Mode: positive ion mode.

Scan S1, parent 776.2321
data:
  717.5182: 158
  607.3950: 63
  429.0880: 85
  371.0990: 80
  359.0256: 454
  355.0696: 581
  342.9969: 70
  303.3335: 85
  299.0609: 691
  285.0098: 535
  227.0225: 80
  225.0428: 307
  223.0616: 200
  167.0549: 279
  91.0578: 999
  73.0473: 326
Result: Reads as siloxane background ion. Elutes at 432 s.

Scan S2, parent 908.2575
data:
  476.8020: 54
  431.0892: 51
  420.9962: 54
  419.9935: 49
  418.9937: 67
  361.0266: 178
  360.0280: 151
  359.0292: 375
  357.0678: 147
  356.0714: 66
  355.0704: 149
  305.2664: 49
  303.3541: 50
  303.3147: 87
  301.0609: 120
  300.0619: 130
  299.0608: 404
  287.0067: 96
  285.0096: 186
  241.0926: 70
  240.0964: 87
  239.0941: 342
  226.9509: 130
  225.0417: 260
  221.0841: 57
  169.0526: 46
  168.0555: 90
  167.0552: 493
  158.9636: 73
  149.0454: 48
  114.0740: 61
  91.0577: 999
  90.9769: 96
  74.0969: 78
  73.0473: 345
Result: Fragments with one fitting formula: 168.0555 C10H6N3+, 74.0969 C4H12N+. Formula: undetermined. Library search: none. Elutes at 476 s.

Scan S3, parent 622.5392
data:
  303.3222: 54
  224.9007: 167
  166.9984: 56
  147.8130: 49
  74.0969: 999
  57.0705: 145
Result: Fragments with one fitting formula: 74.0969 C4H12N+. Ranked ion formulas (unconfirmed): C38H72NO5+ (score 0.23, explains 40%). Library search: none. Elutes at 440 s.

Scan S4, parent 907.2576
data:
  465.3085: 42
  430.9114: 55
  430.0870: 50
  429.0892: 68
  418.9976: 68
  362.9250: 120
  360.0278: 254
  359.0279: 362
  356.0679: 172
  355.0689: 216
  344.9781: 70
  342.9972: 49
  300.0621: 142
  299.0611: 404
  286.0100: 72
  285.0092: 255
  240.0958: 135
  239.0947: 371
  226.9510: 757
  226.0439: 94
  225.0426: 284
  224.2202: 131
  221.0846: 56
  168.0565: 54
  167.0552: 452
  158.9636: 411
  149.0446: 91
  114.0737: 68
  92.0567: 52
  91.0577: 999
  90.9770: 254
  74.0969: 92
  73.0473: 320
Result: Fragments with one fitting formula: 149.0446 C5H9O5+, 74.0969 C4H12N+. Formula: undetermined. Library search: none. Elutes at 465 s.

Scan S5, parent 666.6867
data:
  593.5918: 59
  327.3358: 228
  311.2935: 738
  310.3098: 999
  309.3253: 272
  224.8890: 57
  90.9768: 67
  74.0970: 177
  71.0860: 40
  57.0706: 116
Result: Fragments with one fitting formula: 74.0970 C4H12N+. Ranked ion formulas (unconfirmed): C42H88N3O2+ (score 0.09, explains 40%). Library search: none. Elutes at 465 s.

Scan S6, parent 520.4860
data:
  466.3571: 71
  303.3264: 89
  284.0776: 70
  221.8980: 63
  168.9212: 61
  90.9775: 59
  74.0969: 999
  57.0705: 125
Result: Fragments with one fitting formula: 74.0969 C4H12N+. Ranked ion formulas (unconfirmed): C37H62N+ (score 0.21, explains 34%). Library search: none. Elutes at 478 s.

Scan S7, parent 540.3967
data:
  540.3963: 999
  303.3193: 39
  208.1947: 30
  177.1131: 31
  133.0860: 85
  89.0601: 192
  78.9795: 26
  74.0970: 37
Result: Fragments with one fitting formula: 133.0860 C6H13O3+, 89.0601 C4H9O2+. Often a marker: 133.0860 (polyethylene glycol unit), 89.0601 (polyethylene glycol unit); isomers are possible. Formula: undetermined. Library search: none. Elutes at 449 s.

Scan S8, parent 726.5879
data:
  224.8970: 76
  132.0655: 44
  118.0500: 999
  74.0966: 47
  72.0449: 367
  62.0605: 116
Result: Ranked ion formulas (unconfirmed): C42H80NO8+ (score 0.87, explains 77%). Top candidate: [M+H]+ of C42H79NO8. Assuming C42H80NO8+: assigned ions: 132.0655 C5H10NO3+, 118.0500 C4H8NO3+, 74.0966 C4H12N+, 72.0449 C3H6NO+, 62.0605 C2H8NO+. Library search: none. Elutes at 481 s.

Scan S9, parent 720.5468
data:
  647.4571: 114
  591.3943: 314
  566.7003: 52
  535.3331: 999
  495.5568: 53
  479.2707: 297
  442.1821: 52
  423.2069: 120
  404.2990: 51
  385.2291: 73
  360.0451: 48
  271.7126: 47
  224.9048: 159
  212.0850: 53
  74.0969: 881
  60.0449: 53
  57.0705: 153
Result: Fragments with one fitting formula: 74.0969 C4H12N+, 60.0449 C2H6NO+. Formula: undetermined. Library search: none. Elutes at 431 s.

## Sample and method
Organism or sample type: Bacillus subtilis
Instrument: Q Exactive HF
Preparation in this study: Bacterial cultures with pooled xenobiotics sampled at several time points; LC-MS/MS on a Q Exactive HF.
Method: Q Exactive HF
Treatment: control (no xenobiotics)
Time: time point 0
Title: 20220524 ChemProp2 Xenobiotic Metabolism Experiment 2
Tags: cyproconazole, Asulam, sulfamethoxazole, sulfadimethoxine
